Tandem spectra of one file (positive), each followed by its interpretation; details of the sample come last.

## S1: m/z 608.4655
strong (>30%): 184.071 104.109
medium (5-30%): 608.468 [precursor] 425.398 [C27H53O3+] 423.381 [C27H51O3+] 319.260 [C21H35O2+] 264.264 119.087 424.376 [C26H50NO3+] 457.792 590.473 185.075 405.322 265.248
ID: Likely formula C32H66NO7P ([M+H]+, ion C32H67NO7P+). This scan alone may not settle the call. Confidence 0.74. Elutes at 490 s.

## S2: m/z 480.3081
strong (>30%): 339.287 [C21H39O3+] 341.299
medium (5-30%): 340.287 149.130 308.292 [C20H38NO+] 265.251 [C18H33O+] 121.100 [C9H13+] 165.163 [C12H21+] 184.075 342.311 109.098 104.107 [C5H14NO+] 247.239 216.064
ID: Tentative composition C23H47NO7P+. Likely class: Glycerophospholipids. Confidence 0.86. Elutes at 403 s.

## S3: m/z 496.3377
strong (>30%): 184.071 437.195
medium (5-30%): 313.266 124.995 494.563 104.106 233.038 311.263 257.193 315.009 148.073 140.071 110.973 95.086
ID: Tentative composition C24H51NO7P+. Elutes at 378 s.

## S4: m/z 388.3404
strong (>30%): 129.090 [C7H13O2+]
medium (5-30%): 159.061 98.059 [C5H8NO+] 184.069 179.144 386.330 137.045 295.273 233.038 238.984 264.267 136.938 293.291 378.330
ID: Tentative composition C22H46NO4+. Confidence 0.69. Elutes at 413 s.

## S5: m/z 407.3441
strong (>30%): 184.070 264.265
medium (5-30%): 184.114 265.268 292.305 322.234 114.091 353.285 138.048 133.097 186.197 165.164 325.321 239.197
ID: Low-mass fragments fit 165.164 C12H21+, 114.091 C6H12NO+. Formula: undetermined. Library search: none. Elutes at 479 s.

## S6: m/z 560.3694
strong (>30%): 517.328 [C25H51NaO7P+] 397.363
medium (5-30%): 519.324 518.329 499.311 [C25H49NaO6P+] 501.320 235.125 149.021 437.394 [C26H54NaO3+] 155.068 [C6H12NaO3+] 334.173 [C13H30NNaO5P+] 176.996 285.255 145.096
ID: Tentatively the lipid LPE 22:0 (C27H56NO7P, [M+Na]+). This scan alone may not settle the call. Confidence 0.65. Elutes at 505 s.

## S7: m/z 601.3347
strong (>30%): 341.302 [C21H41O3+]
medium (5-30%): 155.008 342.305 267.263 98.982 173.019 301.133 335.072 [C9H20O11P+]
weak (<5%): 123.115 261.035 [C6H14O9P+] 318.849 281.253 346.051 321.238
ID: Tentatively the lipid LPI 18:0 (C27H53O12P, [M+H]+). This scan alone may not settle the call. Confidence 0.60. Elutes at 417 s.

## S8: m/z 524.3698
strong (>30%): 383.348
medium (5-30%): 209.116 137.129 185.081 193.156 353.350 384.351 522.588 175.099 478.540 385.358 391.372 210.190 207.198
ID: Tentative composition C26H55NO7P+. Elutes at 478 s.

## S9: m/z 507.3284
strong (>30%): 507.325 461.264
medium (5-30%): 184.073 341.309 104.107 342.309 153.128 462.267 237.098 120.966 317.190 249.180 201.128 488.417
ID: Low-mass fragments fit 153.128 C10H17O+, 104.107 C5H14NO+. Commonly read as 104.107 (choline), though other structures fit. Formula: undetermined. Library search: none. Elutes at 412 s.

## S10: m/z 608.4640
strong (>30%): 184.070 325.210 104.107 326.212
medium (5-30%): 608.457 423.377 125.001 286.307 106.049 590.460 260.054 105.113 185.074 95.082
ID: The ion is C32H67NO7P+. Elutes at 495 s.

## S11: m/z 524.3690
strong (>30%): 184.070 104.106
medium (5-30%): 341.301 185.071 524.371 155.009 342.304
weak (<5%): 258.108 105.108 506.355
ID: The ion is C26H55NO7P+. Elutes at 426 s.

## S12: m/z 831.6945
strong (>30%): 184.072
medium (5-30%): 185.070 [C11H9N2O+] 691.671 [C44H87N2O3+] 341.209 362.741 551.487 [C30H68N2O4P+] 124.999 [C2H6O4P+] 653.192 215.136 355.114 706.573 [C39H81NO7P+] 260.045 573.029 408.823
ID: Tentatively the lipid SM 42:1;O3 (C47H95N2O7P, [M+H]+). This scan alone may not settle the call. Confidence 0.57. Elutes at 331 s.

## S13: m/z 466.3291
strong (>30%): 294.313 [C20H40N+] 312.324 [C20H42NO+] 295.316 98.984 [H4O4P+]
medium (5-30%): 392.291 [C20H43NO4P+] 155.012 111.115 [C8H15+] 192.963 112.113 141.047 221.229 133.090 197.988 139.075 [C8H11O2+]
ID: Tentatively the lipid LPE O-18:1 (C23H48NO6P, [M+H]+). This scan alone may not settle the call. Confidence 0.67. Elutes at 446 s.

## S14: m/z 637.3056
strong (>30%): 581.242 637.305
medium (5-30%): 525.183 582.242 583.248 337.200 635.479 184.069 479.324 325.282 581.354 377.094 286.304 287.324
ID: Mass differences fit C4H8 to 581.242. Formula: undetermined. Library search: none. Elutes at 496 s.

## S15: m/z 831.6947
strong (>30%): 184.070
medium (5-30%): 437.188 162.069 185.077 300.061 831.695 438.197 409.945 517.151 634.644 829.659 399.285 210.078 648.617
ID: Tentative composition C47H96N2O7P+. This scan alone may not settle the call. Elutes at 381 s.

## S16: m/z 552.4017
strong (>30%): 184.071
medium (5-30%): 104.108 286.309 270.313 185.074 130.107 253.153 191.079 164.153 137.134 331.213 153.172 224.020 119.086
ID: The ion is C28H59NO7P+. This scan alone may not settle the call. Elutes at 479 s.

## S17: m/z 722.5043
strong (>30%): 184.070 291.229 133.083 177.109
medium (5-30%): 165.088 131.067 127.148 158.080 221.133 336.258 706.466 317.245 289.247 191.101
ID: Tentative composition C41H73NO7P+. This scan alone may not settle the call. Elutes at 427 s.

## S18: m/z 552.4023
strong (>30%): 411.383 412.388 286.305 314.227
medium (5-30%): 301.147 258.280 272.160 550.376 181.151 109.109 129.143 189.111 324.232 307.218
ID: Tentative composition C28H59NO7P+. This scan alone may not settle the call. Elutes at 521 s.

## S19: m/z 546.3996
strong (>30%): 133.085 247.203 [C17H27O+] 165.089 291.229 [C19H31O2+] 121.064 [C8H9O+] 270.314 [C18H40N+] 147.079
medium (5-30%): 177.111 209.114 104.104 487.279 335.255 292.231 146.979
ID: Tentative composition C29H56NO8+. Confidence 0.64. Elutes at 432 s.

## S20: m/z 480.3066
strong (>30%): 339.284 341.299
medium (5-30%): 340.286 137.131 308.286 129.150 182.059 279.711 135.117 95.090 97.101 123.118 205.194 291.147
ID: Tentative composition C23H47NO7P+. Elutes at 393 s.

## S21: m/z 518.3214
strong (>30%): 184.071 459.244 [C21H41NaO7P+] 104.109
medium (5-30%): 313.269 460.249 371.775 125.000 217.165 417.142 105.107 481.159 258.279 [C16H36NO+] 296.101 415.233
ID: Tentative composition C24H50NNaO7P+. Likely class: Glycerophospholipids. This scan alone may not settle the call. Confidence 0.82. Elutes at 404 s.

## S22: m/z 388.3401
strong (>30%): 129.089 [C7H13O2+]
medium (5-30%): 130.093 266.285 [C18H36N+] 193.126 139.928 124.993 256.221 261.226 204.048 186.026 209.088 201.049 134.067 272.205
ID: Tentative composition C22H46NO4+. Confidence 0.82. Elutes at 414 s.

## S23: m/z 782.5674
strong (>30%): 184.071
medium (5-30%): 482.321 [C23H49NO7P+] 782.564 [precursor] 599.510 200.052 407.253 [C20H40O6P+] 216.070 389.282 618.575 523.408 [C28H60O6P+] 577.530 640.527 185.075 233.221
ID: Likely formula C44H80NO8P ([M+H]+, ion C44H81NO8P+). Confidence 0.90. Elutes at 440 s.

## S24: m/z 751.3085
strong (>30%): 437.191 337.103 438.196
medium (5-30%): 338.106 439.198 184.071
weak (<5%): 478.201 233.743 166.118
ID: Formula: undetermined. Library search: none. Elutes at 380 s.

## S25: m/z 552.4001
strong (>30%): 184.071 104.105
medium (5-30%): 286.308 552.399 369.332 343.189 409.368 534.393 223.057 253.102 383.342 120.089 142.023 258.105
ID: The ion is C28H59NO7P+. This scan alone may not settle the call. Elutes at 486 s.

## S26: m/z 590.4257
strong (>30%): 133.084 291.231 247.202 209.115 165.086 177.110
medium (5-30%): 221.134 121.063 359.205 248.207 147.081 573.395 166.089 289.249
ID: Tentative composition C31H60NO9+. This scan alone may not settle the call. Some main peaks are unassigned, so the spectrum may be mixed. Elutes at 431 s.

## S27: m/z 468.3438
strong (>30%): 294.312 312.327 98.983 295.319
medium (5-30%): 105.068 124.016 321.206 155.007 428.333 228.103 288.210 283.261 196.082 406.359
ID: Tentative composition C23H51NO6P+. This scan alone may not settle the call. Elutes at 444 s.

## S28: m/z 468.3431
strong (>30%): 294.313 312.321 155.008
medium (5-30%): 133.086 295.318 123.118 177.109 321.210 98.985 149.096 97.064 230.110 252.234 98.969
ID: The ion is C23H51NO6P+. This scan alone may not settle the call. Elutes at 437 s.

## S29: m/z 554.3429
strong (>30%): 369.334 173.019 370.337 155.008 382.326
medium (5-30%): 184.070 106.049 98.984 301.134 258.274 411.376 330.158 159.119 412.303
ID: Tentatively the lipid PS O-20:0 (C26H52NO9P, [M+H]+). Elutes at 462 s.

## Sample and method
Sample origin: Homo sapiens
Mass spectrometer: maXis
Study design: Sputum from cystic fibrosis patients was cultured at different pH values (5 to 8.5) to see how pH changes the sputum metabolome. Each patient sample is compared across the pH series, with uncultured sputum and a control series (Con) also included.
This injection: dose: pH 6; clinical group: cystic fibrosis; treatment: culture in medium at set pH; material: cystic fibrosis sputum
Project: WinCF pH Experiment Dec 2015
Tags: Cystic Fibrosis
